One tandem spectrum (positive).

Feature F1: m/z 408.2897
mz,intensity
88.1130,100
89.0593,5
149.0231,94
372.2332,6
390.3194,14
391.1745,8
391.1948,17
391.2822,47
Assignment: Small ions: 89.0593 C4H9O2+, 88.1130 C5H14N+. No confident formula. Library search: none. Observed at 1.0 min.

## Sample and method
Sample metadata: run type: pooled QC
Dataset: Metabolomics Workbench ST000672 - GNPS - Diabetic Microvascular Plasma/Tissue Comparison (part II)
